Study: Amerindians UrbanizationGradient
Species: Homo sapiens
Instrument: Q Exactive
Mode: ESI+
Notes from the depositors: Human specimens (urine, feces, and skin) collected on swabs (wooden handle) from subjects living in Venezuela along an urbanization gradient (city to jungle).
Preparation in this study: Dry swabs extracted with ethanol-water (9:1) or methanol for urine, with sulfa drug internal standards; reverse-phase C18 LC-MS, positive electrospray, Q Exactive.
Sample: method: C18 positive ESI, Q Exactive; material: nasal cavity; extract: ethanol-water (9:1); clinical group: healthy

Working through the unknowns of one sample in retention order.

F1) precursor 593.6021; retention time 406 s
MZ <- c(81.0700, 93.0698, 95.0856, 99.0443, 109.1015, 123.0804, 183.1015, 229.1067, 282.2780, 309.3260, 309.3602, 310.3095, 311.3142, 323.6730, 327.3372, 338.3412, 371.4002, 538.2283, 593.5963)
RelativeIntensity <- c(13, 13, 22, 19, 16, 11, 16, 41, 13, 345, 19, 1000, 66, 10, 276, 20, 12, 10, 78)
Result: [M+H]+ of C38H76N2O2; probably CCCCCCCCCCCCCCCCCC(=O)NCCNC(=O)CCCCCCCCCCCCCCCCC or a near isomer. Class: Fatty Acyls. (p = 0.75).
Structure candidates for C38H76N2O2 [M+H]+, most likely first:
  CCCCCCCCCCCCCCCCCC(=O)NCCNC(=O)CCCCCCCCCCCCCCCCC: 75%
  something else: 25%

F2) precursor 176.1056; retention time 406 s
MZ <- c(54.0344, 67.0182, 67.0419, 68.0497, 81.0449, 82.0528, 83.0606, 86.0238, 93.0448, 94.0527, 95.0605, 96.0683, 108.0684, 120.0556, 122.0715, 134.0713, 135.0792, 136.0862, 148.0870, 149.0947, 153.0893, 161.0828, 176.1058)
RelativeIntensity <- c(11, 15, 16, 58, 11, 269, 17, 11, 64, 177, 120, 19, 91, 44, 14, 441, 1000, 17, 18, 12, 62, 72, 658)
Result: Small ions: 134.0713 C7H8N3+, 68.0497 C4H6N+. No formula scored well. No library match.

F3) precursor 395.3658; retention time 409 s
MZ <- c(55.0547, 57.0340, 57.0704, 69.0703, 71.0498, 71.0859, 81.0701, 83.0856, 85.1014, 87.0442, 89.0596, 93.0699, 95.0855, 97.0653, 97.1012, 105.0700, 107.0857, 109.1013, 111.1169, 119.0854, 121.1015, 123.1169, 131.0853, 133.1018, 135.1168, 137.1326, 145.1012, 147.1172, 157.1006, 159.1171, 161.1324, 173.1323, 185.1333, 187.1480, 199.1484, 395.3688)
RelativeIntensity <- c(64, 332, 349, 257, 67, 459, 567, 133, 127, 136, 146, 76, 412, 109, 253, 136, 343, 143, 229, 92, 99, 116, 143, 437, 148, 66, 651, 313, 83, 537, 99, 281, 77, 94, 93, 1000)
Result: Likely formula C29H50O2 ([M+H-2H2O]+, ion C29H47+). Class: Steroids and steroid derivatives. (p = 0.84)

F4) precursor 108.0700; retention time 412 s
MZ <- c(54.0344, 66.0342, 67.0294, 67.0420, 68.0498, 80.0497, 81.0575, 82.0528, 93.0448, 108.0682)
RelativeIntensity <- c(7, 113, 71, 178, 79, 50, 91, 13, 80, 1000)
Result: Small ions: 93.0448 C5H5N2+, 68.0498 C4H6N+, 66.0342 C4H4N+. No formula scored well. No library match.

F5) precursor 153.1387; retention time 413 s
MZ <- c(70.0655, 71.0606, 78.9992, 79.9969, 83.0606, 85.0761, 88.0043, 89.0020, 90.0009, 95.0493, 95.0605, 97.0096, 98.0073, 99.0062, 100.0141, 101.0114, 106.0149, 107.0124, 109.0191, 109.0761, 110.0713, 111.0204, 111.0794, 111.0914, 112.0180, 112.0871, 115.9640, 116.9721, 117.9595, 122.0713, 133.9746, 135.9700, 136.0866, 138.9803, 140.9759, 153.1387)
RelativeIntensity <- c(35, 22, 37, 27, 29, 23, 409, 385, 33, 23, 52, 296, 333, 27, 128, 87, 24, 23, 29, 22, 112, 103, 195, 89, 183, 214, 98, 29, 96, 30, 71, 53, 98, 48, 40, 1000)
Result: Precursor loses C3H6 to 111.0914. Ion formula C9H17N2+; adduct and structure open. This ion alone may not settle the call. Much of the strong signal is not assigned to this ion.

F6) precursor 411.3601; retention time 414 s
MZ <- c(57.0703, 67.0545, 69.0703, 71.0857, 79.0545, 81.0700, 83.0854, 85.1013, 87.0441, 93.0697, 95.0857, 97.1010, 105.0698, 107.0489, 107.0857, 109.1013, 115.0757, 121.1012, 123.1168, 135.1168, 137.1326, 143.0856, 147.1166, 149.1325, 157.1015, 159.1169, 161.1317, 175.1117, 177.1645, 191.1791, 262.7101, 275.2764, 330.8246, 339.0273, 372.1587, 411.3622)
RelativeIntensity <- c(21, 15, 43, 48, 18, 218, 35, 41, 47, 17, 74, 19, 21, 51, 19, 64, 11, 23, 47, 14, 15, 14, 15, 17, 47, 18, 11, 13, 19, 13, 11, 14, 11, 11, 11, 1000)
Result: Assigned ions: 95.0857 C7H11+, 81.0700 C6H9+. Likely formula C29H46O ([M+H]+, ion C29H47O+). Class: Steroids and steroid derivatives. (p = 0.79).
Structure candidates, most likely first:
  Stigmasta-3,5-dien-7-one, CCC(CCC(C)C1CCC2C3C(=O)C=C4C=CCCC4(C)C3CCC12C)C(C)C as [M+H]+: 32%
  CCC(CCC(C)C1CCC2C3C(=O)C=C4CC(O)CCC4(C)C3CCC12C)C(C)C as [M+H-H2O]+: 6%
  Stigmasta-4,6-dien-3-one, CCC(CCC(C)C1CCC2C3C=CC4=CC(=O)CCC4(C)C3CCC12C)C(C)C as [M+H]+: 4%
  something else: 58%

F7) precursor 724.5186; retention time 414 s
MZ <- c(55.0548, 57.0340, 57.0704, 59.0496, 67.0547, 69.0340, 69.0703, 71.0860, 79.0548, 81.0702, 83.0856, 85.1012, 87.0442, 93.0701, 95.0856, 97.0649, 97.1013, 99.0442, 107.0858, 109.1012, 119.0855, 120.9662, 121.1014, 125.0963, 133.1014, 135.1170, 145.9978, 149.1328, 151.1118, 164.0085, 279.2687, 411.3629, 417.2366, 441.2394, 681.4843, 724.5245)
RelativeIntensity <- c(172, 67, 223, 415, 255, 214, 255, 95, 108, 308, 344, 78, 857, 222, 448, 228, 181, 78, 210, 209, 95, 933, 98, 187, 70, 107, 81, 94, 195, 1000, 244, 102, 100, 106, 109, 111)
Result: Small ions: 95.0856 C7H11+, 87.0442 C4H7O2+, 59.0496 C3H7O+. No formula scored well. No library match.

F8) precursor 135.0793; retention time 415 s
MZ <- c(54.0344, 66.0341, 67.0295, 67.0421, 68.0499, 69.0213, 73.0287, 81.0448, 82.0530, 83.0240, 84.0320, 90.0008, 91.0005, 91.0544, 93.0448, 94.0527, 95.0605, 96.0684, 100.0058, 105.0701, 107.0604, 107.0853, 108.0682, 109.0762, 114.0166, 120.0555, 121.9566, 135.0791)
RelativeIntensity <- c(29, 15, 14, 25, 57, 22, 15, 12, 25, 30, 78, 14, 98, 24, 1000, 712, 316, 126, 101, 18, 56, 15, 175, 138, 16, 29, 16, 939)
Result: Precursor loses HCN to 108.0682. Small ions: 95.0605 C5H7N2+, 93.0448 C5H5N2+, 68.0499 C4H6N+. No formula scored well. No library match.

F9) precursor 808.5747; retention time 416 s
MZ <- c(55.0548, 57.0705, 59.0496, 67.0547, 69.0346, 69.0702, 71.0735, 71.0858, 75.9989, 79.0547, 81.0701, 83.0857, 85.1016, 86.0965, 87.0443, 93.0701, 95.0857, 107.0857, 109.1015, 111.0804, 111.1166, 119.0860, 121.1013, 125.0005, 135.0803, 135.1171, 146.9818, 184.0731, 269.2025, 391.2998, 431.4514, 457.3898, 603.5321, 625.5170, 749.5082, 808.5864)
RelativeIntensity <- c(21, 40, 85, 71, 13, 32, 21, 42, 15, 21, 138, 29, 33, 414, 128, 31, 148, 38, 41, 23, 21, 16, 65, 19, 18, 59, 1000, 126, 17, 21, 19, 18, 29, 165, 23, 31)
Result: Small ions: 95.0857 C7H11+, 86.0965 C5H12N+, 81.0701 C6H9+. No formula scored well. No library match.

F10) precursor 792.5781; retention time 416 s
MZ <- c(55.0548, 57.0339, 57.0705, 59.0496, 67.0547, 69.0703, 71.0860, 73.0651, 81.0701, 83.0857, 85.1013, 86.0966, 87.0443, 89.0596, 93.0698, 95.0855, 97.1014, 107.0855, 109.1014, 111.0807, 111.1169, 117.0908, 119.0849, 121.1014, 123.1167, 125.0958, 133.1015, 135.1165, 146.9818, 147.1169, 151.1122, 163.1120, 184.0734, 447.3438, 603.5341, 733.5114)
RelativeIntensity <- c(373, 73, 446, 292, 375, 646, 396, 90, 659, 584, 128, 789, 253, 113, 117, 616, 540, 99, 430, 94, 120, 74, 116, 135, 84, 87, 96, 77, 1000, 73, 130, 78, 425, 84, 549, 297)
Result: Small ions: 86.0966 C5H12N+, 81.0701 C6H9+, 69.0703 C5H9+. No formula scored well. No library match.

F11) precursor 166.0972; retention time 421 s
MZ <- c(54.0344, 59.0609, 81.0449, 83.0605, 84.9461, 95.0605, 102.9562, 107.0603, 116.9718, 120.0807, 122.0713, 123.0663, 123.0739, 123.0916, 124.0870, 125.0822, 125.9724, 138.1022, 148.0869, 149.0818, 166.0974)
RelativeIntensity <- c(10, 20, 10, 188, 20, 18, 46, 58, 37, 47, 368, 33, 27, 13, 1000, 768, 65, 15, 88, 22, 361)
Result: Precursor loses C2H2O to 124.0870. Fragments: 148.0869 C8H10N3+, 124.0870 C6H10N3+, 122.0713 C6H8N3+, 83.0605 C4H7N2+. Likely formula C8H11N3O ([M+H]+, ion C8H12N3O+). (p = 0.87).
Structure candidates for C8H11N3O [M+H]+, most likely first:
  N-[(2-methylpyrimidin-4-yl)methyl]acetamide, CC(=O)NCc1ccnc(C)n1: 5%
  CC(=O)Cc1cnc(C)nc1N (in silico): 5%
  Cc1ncc(CCC=O)c(N)n1 (in silico): 3%
  something else: 87%

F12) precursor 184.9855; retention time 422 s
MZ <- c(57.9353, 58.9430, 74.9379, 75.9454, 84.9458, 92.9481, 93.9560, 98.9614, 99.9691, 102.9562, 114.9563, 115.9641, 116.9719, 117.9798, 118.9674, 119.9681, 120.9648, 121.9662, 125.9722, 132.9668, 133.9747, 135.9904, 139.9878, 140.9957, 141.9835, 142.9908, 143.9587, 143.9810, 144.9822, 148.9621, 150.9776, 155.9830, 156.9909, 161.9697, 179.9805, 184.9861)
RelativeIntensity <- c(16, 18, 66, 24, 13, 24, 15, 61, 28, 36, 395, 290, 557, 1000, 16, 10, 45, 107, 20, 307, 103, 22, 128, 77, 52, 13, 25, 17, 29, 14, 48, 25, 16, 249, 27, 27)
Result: Likely inorganic or metal-containing ion. (p = 0.80)

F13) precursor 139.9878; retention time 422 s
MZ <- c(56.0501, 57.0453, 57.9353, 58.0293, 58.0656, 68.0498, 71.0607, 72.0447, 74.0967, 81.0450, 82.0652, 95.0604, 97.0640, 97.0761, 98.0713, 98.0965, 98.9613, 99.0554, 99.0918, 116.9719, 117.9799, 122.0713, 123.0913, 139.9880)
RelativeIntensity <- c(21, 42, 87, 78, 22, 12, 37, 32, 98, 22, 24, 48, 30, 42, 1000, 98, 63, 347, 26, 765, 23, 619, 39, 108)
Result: Likely inorganic or metal-containing ion. A better scan would help confirm this. (p = 0.78)

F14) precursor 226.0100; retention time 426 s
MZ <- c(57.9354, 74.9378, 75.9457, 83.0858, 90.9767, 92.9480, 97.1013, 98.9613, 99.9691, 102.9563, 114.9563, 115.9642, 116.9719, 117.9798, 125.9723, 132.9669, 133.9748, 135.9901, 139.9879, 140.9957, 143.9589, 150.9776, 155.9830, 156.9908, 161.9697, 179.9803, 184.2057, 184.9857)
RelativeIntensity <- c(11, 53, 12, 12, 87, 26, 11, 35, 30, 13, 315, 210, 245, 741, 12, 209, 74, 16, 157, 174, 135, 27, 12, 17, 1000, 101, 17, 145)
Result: Likely inorganic or metal-containing ion. (p = 0.80)

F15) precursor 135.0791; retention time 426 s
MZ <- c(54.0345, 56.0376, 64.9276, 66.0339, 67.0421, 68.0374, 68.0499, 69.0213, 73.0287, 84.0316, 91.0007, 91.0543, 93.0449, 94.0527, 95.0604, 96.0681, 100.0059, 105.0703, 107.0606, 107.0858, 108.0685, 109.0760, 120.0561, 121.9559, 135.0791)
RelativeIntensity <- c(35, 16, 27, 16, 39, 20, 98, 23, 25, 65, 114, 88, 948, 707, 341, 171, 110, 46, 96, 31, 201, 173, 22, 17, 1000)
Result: Precursor loses HCN to 108.0685. Small ions: 95.0604 C5H7N2+, 93.0449 C5H5N2+, 68.0499 C4H6N+. No formula scored well. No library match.
